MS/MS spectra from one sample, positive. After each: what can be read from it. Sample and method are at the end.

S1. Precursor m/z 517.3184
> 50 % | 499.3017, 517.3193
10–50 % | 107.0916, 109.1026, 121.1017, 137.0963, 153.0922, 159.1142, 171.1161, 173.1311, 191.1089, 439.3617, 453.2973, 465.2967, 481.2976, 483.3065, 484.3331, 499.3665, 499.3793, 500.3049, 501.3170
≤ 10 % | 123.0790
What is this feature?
Tentative composition C30H45O7+. Observed at 2.9 min.

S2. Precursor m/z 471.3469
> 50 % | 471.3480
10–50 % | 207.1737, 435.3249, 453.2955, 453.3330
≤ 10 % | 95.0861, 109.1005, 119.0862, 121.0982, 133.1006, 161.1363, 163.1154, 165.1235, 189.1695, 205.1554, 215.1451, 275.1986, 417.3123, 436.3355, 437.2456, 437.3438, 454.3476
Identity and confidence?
Ion formula C30H47O4+; adduct and structure open. Observed at 2.8 min.

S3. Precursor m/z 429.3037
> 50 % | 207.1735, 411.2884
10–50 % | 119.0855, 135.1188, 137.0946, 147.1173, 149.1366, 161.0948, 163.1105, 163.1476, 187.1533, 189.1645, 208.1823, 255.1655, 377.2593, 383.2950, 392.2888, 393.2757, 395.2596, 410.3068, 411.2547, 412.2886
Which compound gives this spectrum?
By mass alone: 119.0855 C9H11+. Observed at 2.7 min.

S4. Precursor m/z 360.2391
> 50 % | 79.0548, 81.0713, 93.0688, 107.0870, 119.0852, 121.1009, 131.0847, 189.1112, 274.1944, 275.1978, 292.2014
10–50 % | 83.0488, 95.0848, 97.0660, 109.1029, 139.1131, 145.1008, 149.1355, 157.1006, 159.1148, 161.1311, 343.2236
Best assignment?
By mass alone: 139.1131 C9H15O+, 107.0870 C8H11+, 97.0660 C6H9O+, 79.0548 C6H7+. Observed at 2.6 min.

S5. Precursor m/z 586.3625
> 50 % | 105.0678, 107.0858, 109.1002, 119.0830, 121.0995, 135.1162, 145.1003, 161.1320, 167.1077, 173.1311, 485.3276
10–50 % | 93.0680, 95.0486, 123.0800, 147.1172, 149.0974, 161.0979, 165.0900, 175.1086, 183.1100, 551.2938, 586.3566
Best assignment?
Ion formula C30H52NO10+; adduct and structure open. This scan alone may not settle the call. Observed at 2.6 min.

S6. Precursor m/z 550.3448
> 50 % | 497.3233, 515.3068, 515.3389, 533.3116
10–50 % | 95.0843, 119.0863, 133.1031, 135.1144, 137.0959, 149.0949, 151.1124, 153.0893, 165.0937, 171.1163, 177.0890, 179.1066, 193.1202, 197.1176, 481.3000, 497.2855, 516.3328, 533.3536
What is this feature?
Mass differences fit H2O + NH3 to 515.3068. By mass alone: 119.0863 C9H11+. Observed at 2.7 min.

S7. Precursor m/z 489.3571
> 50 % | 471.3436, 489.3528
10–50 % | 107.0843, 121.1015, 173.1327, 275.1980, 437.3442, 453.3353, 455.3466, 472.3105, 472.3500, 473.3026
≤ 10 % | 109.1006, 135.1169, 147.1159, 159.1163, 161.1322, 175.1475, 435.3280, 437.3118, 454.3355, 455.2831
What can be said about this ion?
Ranked ion formulas (unconfirmed): C25H49N2O7+ (56% of fragment height); C28H50NaO5+ (57% of fragment height). Mass differences fit 2 H2O to 453.3353. By mass alone: 173.1327 C13H17+. Observed at 2.8 min.

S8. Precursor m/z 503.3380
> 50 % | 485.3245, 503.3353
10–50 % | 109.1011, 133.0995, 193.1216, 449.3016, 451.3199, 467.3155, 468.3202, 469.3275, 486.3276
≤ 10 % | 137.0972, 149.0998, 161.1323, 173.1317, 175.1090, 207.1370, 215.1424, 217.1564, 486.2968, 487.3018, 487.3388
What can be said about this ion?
Tentative composition C30H47O6+. This scan alone may not settle the call. Observed at 2.6 min.

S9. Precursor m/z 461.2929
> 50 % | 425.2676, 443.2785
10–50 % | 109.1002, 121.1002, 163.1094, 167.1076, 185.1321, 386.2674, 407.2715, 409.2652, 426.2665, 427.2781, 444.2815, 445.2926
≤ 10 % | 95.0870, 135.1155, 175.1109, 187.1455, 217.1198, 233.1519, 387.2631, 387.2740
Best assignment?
By mass alone: 95.0870 C7H11+. Observed at 2.7 min.

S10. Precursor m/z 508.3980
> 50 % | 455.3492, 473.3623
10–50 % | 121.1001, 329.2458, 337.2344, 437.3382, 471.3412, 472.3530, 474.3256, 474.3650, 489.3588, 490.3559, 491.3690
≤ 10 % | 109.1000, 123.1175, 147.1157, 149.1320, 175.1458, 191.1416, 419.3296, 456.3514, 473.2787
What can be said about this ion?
Tentative composition C30H54NO5+. This scan alone may not settle the call. Observed at 2.8 min.

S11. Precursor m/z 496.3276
> 50 % | 251.1636 [C15H23O3+], 496.3292 [C27H46NO7+ precursor]
10–50 % | 109.1022 [C8H13+], 121.1012, 133.1025, 145.1023 [C11H13+], 149.1002, 159.1162, 161.1326, 167.1055, 177.1614, 179.1438 [C12H19O+], 187.1480 [C14H19+], 205.1598 [C14H21O+], 235.1685, 277.1787, 443.2827 [C27H39O5+ loss of 2 H2O + NH3], 445.2939, 460.3144, 461.2915 [C27H41O6+ loss of H2O + NH3], 461.3227, 479.3103
Identity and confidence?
Tentative composition C27H46NO7+. Observed at 2.7 min.

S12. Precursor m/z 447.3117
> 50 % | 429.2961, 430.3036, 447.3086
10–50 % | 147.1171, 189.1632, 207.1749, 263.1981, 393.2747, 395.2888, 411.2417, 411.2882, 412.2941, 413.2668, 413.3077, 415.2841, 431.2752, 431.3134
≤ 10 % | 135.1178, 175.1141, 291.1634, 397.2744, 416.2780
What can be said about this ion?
Not annotated. Observed at 2.8 min.

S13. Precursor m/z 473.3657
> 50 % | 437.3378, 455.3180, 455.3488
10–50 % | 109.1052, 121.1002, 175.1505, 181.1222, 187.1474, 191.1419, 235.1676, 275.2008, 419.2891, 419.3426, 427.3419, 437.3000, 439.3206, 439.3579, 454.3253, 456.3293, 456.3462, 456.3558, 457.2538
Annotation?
Unknown. Observed at 2.7 min.

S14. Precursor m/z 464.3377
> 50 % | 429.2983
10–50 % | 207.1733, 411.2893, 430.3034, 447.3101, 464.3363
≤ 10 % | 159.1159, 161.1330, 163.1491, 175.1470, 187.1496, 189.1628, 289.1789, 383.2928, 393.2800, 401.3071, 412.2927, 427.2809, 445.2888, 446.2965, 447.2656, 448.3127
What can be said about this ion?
Tentative composition C27H46NO5+. Another ion of the same compound would help confirm this. Observed at 2.6 min.

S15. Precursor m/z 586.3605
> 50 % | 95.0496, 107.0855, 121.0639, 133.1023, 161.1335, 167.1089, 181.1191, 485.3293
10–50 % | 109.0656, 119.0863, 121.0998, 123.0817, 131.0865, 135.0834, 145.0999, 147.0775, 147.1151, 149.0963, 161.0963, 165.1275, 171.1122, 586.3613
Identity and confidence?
Ion formula C30H52NO10+; adduct and structure open. This scan alone may not settle the call. Observed at 2.7 min.

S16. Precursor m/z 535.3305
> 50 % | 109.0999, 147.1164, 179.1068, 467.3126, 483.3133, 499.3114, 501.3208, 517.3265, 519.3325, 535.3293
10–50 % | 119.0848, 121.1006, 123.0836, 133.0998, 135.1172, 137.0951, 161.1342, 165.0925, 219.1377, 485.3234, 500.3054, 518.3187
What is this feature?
Tentative composition C30H47O8+. Another ion of the same compound would help confirm this. Observed at 2.9 min.

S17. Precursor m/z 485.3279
> 50 % | 467.3170 [C30H43O4+ loss of H2O], 485.3250 [C30H45O5+ precursor]
10–50 % | 101.0592 [C5H9O2+], 107.0863 [C8H11+], 109.1009 [C8H13+], 191.1074 [C12H15O2+], 217.1499, 449.2940, 468.3028
≤ 10 % | 119.0874, 121.1033, 135.1147, 149.1342, 153.0884, 165.1289 [C11H17O+], 175.1454, 179.1046, 287.2046, 303.1920, 365.2467 [C25H33O2+], 450.2999, 469.3257
What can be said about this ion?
Tentative composition C30H45O5+. Observed at 2.9 min.

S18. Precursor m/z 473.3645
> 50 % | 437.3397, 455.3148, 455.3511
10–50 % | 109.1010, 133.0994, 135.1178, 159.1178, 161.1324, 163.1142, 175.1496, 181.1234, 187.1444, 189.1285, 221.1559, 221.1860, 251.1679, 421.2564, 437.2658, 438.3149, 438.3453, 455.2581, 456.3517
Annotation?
Ion formula C30H49O4+; adduct and structure open. Observed at 2.6 min.

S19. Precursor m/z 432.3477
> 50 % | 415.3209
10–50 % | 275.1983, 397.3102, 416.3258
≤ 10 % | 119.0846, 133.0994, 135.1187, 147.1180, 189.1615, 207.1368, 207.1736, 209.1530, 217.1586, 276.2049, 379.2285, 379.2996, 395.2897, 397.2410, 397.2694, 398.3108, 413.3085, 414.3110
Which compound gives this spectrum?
Ranked ion formulas (unconfirmed): C27H46NO3+ (37% of fragment height). If C27H46NO3+: peaks explained: 415.3209 C27H43O3+, 397.3102 C27H41O2+, 379.2996 C27H39O+, 209.1530 C13H21O2+. Mass differences fit NH3 to 415.3209, H2O + NH3 to 397.3102. Observed at 2.6 min.

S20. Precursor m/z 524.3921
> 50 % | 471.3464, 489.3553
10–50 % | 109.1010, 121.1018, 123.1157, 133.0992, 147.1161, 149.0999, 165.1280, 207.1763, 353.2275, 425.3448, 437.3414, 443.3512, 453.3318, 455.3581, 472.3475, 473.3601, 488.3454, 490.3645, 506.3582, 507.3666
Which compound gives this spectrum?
Likely formula C30H50O6 ([M+NH4]+, ion C30H54NO6+). Observed at 2.8 min.

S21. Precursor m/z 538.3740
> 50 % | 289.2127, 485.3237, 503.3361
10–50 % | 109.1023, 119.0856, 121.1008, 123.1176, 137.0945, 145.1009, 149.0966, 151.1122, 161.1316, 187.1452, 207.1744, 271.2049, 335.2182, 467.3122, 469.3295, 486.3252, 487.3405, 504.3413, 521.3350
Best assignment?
Tentative composition C30H52NO7+. Another ion of the same compound would help confirm this. Observed at 2.9 min.

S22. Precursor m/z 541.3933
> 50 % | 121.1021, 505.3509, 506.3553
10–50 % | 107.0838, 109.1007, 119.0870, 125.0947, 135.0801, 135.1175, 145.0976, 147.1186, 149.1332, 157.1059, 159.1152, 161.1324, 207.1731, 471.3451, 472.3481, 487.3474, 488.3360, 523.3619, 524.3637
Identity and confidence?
Tentative composition C30H54NO7+. What was isolated is the M+1 isotope of that ion. Observed at 2.7 min.

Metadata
Source given for the study: eudicotyledons
Mass spectrometer: Maxis II q-TOF
Preparation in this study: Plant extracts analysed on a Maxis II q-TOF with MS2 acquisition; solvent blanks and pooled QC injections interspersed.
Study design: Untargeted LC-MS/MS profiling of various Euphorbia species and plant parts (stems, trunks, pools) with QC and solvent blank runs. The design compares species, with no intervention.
Dataset: Various plant parts
Tags: Euphorbia, LC-MS
